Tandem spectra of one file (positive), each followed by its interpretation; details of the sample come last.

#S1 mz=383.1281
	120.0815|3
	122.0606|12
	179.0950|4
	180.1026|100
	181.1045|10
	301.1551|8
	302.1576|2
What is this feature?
Tentative formulas, best first: C17H23N2O6S+ (88% of fragment height). Elutes at 3.6 min.

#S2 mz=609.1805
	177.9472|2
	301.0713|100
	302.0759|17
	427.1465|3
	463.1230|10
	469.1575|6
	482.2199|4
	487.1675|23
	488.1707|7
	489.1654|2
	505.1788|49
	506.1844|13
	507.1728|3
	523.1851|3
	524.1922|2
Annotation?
The ion is C28H33O15+. Elutes at 3.7 min.

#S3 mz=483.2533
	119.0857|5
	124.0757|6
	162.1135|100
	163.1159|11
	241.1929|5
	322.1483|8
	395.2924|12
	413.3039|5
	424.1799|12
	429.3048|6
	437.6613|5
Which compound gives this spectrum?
Mass differences fit C3H9N to 424.1799. Fragments with one fitting formula: 162.1135 C7H16NO3+, 119.0857 C9H11+. Tentative formulas, best first: C24H39N2O6S+ (81% of fragment height). Elutes at 5.2 min.

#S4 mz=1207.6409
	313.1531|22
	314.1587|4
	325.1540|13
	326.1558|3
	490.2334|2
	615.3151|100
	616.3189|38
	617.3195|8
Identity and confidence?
The ion is C66H88N8NaO12+. Some main peaks are unassigned, so the spectrum may be mixed. Elutes at 5.5 min.

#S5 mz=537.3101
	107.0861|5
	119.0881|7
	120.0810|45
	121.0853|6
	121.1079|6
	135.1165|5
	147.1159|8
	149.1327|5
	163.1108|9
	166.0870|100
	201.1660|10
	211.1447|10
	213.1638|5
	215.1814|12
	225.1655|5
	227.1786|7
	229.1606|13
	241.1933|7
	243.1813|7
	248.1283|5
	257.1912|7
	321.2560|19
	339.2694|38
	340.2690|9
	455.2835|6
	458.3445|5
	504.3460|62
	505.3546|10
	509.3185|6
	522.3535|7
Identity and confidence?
Fragments with one fitting formula: 149.1327 C11H17+, 135.1165 C10H15+, 120.0810 C8H10N+, 107.0861 C8H11+. Elutes at 6.4 min.

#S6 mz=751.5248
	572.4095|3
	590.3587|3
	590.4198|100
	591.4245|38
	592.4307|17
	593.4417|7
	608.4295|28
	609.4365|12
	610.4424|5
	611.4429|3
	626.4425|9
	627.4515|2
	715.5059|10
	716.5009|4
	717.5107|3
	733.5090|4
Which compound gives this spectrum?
Mass differences fit 2 H2O to 715.5059. Tentative formulas, best first: C38H76N2O10P+ (90% of fragment height). Elutes at 7.6 min.

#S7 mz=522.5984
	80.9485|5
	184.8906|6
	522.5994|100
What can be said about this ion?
Best ion formula, uncertain: C36H76N+. This scan alone may not settle the call. Elutes at 9.0 min.

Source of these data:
Organism: Acinonyx jubatus
Acquired on: maXis
Material: feces
Health: healthy
Time: day 2 of diet change
Dataset: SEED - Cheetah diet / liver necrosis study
